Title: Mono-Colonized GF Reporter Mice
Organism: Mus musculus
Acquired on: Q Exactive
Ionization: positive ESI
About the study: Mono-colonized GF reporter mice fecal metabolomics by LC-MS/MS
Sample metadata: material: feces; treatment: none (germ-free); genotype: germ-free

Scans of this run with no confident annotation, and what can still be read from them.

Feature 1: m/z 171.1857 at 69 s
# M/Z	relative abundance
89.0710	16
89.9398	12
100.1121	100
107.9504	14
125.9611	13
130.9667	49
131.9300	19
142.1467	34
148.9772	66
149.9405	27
Likely formula C10H22N2 ([M+H]+, ion C10H23N2+). Some main peaks are unassigned, so the spectrum may be mixed.

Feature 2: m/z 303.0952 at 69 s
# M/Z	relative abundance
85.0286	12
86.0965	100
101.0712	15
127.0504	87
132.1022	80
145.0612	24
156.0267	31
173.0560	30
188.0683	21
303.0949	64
[M+Na]+ of C13H16N2O5; a weak lead is Asp-Phe, NC(CC(=O)O)C(=O)NC(Cc1ccccc1)C(=O)O or something close to it. Confidence 0.65.
Possible structures for C13H16N2O5 [M+Na]+ (probability): Asp-Phe, NC(CC(=O)O)C(=O)NC(Cc1ccccc1)C(=O)O (65%) | H-phe-asp-oh, NC(Cc1ccccc1)C(=O)NC(CC(=O)O)C(=O)O (4%) | something else (31%)
Peak formulas, by exact mass: 303.0949 C13H16N2NaO5+ precursor | 188.0683 C9H11NNaO2+ | 173.0560 C6H9N2O4+ | 156.0267 C4H7NNaO4+ | 145.0612 C5H9N2O3+ | 127.0504 C5H7N2O2+ | 101.0712 C4H9N2O+ | 86.0965 C5H12N+ | 85.0286 C4H5O2+

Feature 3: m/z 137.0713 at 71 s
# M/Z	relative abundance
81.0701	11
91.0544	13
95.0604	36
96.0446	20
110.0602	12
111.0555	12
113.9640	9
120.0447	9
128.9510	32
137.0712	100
Best ion formula, uncertain: C7H9N2O+. Confidence 0.81.
Peak formulas, by exact mass: 137.0712 C7H9N2O+ precursor | 120.0447 C7H6NO+ | 111.0555 C5H7N2O+ | 110.0602 C6H8NO+ | 96.0446 C5H6NO+ | 95.0604 C5H7N2+ | 81.0701 C6H9+
